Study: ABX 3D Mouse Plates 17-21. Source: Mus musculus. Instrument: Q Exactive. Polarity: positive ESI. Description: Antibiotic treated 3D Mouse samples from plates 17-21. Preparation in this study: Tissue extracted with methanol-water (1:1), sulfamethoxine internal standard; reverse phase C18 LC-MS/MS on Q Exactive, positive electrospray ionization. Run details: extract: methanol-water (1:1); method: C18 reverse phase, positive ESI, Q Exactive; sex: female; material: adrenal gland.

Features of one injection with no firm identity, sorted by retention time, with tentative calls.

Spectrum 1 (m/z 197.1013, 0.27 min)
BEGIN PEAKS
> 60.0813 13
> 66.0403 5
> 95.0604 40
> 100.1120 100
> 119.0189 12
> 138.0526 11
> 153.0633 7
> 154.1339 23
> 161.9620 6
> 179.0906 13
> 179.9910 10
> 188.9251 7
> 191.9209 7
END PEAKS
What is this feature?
Tentatively Arginine, NC(N)=NCCCC(N)C(=O)O (C6H14N4O2, [M+Na]+). This ion alone may not settle the call. Confidence 0.56.
Peaks: 179.0906: C6H12N4NaO+; 153.0633: C5H10N2NaO2+; 138.0526: C5H9NNaO2+; 95.0604: C5H7N2+; 60.0813: C3H10N+

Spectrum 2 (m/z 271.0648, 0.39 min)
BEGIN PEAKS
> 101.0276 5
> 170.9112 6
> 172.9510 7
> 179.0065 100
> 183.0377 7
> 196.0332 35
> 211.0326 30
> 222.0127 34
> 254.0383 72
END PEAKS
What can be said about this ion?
Mass differences fit NH3 to 254.0383, C2H5NO2 to 196.0332. Ranked ion formulas (unconfirmed): C7H12N4NaO6+ (84% of fragment height). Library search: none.

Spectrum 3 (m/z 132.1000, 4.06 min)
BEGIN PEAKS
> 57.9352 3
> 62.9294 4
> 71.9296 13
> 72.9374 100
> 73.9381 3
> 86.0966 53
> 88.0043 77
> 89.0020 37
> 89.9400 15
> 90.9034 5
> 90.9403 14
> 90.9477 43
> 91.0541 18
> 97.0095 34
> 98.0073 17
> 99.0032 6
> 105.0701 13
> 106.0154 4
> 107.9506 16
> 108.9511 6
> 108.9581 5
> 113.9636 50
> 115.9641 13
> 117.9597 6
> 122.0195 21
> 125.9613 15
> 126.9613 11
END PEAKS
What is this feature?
No formula scored well. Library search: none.

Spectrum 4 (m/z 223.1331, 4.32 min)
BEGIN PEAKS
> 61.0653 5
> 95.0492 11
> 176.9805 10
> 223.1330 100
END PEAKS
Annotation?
C13H19O3+; most likely C13H18O3 as [M+H]+. No structure assigned. Confidence 0.86.
Possible structures for C13H18O3 [M+H]+ (probability): CCCCCCOc1ccc(C(=O)O)cc1 12%; something else 88%
Peaks: 223.1330: C13H19O3+ precursor; 95.0492: C6H7O+; 61.0653: C3H9O+

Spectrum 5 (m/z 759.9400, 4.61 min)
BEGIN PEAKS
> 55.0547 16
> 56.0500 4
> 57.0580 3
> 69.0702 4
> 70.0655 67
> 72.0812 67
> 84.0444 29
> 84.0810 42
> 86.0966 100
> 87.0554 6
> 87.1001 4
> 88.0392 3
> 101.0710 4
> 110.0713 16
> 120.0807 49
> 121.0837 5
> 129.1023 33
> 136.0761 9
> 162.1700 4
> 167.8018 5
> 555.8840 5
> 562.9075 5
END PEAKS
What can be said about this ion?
Fragments with one fitting formula: 136.0761 C8H10NO+, 129.1023 C6H13N2O+, 120.0807 C8H10N+, 110.0713 C5H8N3+, 87.0554 C3H7N2O+, 86.0966 C5H12N+, 84.0810 C5H10N+, 84.0444 C4H6NO+, 72.0812 C4H10N+, 70.0655 C4H8N+, 55.0547 C4H7+. Commonly read as 120.0807 (phenylalanine immonium), 110.0713 (histidine immonium), 86.0966 (leucine or isoleucine immonium), though other structures fit. No formula scored well. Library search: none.

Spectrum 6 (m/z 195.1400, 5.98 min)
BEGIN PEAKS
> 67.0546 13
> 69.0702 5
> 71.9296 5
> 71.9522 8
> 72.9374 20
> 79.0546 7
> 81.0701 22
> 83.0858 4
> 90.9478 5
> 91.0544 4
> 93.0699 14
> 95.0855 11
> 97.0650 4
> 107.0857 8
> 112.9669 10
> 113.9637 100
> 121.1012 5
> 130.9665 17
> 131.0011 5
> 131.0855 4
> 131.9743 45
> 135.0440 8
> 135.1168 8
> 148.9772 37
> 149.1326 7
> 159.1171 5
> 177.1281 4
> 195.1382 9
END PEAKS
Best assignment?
Fragments with one fitting formula: 149.1326 C11H17+, 107.0857 C8H11+, 81.0701 C6H9+, 79.0546 C6H7+, 69.0702 C5H9+, 67.0546 C5H7+. No formula scored well. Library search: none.
